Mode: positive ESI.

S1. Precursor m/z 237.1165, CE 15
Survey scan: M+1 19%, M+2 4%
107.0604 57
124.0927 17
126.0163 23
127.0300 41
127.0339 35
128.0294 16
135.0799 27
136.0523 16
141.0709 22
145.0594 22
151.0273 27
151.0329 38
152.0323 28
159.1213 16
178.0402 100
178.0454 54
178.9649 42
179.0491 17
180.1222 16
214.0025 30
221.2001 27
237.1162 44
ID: Losses from the precursor: C3H9N to 178.0454. Fragments with one fitting formula: 107.0604 C6H7N2+. RT = 6.3 min

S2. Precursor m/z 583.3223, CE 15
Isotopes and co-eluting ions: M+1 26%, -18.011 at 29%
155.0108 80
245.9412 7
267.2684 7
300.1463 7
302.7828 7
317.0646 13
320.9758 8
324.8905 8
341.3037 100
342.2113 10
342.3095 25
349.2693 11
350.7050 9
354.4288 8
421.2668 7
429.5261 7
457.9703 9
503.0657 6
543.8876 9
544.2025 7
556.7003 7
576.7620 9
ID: Ion formula probably C27H52O11P+. RT = 6.3 min

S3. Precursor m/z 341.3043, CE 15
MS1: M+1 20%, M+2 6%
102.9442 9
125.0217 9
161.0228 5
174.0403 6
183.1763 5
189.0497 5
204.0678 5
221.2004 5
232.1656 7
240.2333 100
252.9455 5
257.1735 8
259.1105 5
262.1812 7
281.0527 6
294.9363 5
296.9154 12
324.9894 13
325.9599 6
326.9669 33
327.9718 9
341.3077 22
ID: Ion formula probably C21H41O3+. May be an in-source fragment. Some main peaks are unassigned, so the spectrum may be mixed. RT = 6.3 min

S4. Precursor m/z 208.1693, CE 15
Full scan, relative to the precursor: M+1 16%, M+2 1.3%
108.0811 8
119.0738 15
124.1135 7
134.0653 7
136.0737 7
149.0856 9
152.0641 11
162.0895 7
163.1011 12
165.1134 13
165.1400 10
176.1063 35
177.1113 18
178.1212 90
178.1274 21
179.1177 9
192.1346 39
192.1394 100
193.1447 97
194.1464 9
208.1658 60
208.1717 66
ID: Ion formula probably C13H22NO+. A better scan would help confirm this. RT = 6.4 min

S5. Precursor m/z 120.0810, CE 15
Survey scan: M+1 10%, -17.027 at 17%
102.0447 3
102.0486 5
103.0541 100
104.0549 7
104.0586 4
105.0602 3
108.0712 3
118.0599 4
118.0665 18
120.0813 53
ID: Losses from the precursor: NH3 to 103.0541. Fragments with one fitting formula: 103.0541 C8H7+. RT = 6.5 min

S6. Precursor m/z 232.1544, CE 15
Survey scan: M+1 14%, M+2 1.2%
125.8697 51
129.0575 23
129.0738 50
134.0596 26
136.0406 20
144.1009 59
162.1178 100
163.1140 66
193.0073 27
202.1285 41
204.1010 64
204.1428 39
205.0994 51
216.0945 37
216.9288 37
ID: Ion formula probably C11H22NO4+. A better scan would help confirm this. Some main peaks are unassigned, so the spectrum may be mixed. RT = 6.6 min

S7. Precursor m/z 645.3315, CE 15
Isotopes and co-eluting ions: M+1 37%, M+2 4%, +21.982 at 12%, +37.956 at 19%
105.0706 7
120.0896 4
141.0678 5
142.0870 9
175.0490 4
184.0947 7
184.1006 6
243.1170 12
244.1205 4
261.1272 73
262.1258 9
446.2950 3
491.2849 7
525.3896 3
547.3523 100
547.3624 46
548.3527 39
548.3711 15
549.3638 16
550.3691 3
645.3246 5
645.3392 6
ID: Likely formula C31H53N2O8PS ([M+H]+, ion C31H54N2O8PS+). Class: Carboxylic acids and derivatives. RT = 6.7 min.
Chance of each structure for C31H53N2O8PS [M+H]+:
  CCCCCC=CCC=CCC=CCC=CCCCC(=O)SCCNC(=O)CCNC(=O)C(O)C(C)(C)COP(=O)(O)O, p=0.52
  not listed, p=0.48
Peak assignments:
  105.0706 = C8H9+
  141.0678 = C4H14O3P+
  142.0870 = C7H12NO2+
  262.1258 = C15H20NOS+
  547.3523 = C27H52N2O7P+ (C4H2OS lost)
  645.3392 = C31H54N2O8PS+ precursor

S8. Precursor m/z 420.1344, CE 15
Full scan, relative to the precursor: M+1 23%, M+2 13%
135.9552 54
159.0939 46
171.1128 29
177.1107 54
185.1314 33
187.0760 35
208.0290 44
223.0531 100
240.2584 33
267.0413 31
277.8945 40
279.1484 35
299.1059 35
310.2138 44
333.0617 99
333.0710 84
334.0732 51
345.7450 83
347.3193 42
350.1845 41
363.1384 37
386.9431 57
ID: Fragments with one fitting formula: 171.1128 C8H15N2O2+. RT = 6.7 min

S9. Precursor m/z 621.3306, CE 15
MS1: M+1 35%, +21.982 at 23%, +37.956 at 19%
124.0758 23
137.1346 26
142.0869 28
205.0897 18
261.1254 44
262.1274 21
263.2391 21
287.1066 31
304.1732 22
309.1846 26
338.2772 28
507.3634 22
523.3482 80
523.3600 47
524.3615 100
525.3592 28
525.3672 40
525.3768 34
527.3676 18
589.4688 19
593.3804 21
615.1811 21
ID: Fragments with one fitting formula: 142.0869 C7H12NO2+, 124.0758 C7H10NO+. RT = 6.8 min

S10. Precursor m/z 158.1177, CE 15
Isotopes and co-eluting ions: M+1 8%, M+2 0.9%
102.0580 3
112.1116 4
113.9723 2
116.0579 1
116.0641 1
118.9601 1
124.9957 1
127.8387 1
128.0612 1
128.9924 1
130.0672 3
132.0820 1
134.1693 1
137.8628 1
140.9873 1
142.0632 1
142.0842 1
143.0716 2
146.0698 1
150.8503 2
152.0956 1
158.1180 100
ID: Ion formula probably C8H16NO2+. A better scan would help confirm this. RT = 6.8 min

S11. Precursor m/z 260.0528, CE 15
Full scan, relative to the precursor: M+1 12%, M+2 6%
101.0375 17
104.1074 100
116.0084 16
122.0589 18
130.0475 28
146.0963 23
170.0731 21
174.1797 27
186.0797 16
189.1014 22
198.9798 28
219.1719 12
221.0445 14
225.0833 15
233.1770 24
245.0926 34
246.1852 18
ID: Fragments with one fitting formula: 104.1074 C5H14NO+. Often a marker: 104.1074 (choline); isomers are possible. RT = 6.9 min

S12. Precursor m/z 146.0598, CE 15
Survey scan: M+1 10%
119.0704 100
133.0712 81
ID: Ion formula probably C9H8NO+. May be an in-source fragment. Some main peaks are unassigned, so the spectrum may be mixed. RT = 7.0 min

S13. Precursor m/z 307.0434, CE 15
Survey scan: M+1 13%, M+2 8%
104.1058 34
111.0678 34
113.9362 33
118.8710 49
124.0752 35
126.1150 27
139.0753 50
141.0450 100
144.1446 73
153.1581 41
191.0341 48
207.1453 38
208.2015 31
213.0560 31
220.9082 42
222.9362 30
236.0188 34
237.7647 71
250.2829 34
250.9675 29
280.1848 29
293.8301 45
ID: Ion formula probably C14H11O8+. Some main peaks are unassigned, so the spectrum may be mixed. RT = 7.0 min

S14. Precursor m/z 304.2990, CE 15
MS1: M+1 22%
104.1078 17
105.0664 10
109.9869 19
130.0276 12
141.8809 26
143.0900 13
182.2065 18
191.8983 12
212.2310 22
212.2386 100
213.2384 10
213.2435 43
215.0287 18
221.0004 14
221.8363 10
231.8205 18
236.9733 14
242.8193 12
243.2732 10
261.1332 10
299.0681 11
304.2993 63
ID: Losses from the precursor: C3H9NO2 to 213.2384. RT = 7.0 min

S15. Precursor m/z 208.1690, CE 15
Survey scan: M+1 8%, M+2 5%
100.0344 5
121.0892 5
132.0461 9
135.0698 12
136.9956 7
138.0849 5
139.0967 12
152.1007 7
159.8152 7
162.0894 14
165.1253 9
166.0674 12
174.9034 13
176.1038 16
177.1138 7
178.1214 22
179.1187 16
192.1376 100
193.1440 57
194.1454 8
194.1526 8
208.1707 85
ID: Ion formula probably C13H22NO+. A better scan would help confirm this. RT = 7.0 min

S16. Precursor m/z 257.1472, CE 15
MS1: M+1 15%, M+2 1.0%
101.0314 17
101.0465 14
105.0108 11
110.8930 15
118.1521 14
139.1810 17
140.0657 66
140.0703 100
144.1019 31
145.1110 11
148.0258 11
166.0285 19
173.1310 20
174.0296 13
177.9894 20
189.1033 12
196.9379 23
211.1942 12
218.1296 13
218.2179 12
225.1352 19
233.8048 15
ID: Ion formula probably C10H22N2NaO4+. This ion alone may not settle the call. Some main peaks are unassigned, so the spectrum may be mixed. RT = 7.2 min

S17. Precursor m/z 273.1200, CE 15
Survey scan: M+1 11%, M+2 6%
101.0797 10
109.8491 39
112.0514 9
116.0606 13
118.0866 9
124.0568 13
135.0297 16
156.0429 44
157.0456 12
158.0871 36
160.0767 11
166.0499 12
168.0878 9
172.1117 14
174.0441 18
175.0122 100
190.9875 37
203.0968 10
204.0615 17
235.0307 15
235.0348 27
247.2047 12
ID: Ion formula probably C10H22KN2O4+. This ion alone may not settle the call. RT = 7.2 min

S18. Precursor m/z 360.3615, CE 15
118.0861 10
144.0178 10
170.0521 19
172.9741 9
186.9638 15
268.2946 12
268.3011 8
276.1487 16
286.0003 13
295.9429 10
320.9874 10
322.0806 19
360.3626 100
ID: Ion formula probably C25H46N+. A better scan would help confirm this. RT = 7.3 min

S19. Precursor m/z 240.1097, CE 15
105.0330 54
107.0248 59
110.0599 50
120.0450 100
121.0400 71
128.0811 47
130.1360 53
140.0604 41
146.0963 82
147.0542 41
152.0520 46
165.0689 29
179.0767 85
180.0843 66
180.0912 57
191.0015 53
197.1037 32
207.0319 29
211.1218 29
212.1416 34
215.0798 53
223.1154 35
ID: Fragments with one fitting formula: 146.0963 C10H12N+, 110.0599 C6H8NO+. The spectrum may be mixed. RT = 7.5 min

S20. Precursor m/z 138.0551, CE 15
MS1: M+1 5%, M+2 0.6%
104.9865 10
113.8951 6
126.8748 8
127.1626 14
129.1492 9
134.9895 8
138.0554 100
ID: Ion formula probably C7H8NO2+. A better scan would help confirm this. RT = 7.6 min

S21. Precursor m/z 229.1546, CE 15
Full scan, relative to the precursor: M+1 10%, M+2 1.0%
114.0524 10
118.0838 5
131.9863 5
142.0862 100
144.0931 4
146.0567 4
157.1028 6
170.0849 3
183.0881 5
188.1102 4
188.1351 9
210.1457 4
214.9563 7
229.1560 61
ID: [M]+ of C11H21N2O3; best candidate, uncertain: Tmap, CC(C(=O)N1CCCC1C(=O)[O-])[N+](C)(C)C. A better scan would help confirm this. RT = 7.6 min.
Chance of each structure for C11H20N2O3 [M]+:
  Tmap, CC(C(=O)N1CCCC1C(=O)[O-])[N+](C)(C)C, p=0.63
  not listed, p=0.37
Peak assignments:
  142.0862 = C7H12NO2+ (C4H9NO lost)
  229.1560 = C11H21N2O3+ precursor

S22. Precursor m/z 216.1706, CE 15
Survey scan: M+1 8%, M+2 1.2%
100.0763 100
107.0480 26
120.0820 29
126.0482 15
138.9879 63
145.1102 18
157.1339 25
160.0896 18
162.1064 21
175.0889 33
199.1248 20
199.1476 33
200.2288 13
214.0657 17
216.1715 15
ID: Ion formula probably C10H22N3O2+. A better scan would help confirm this. RT = 7.8 min

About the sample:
Instrument: Waters SYNAPT G2-S
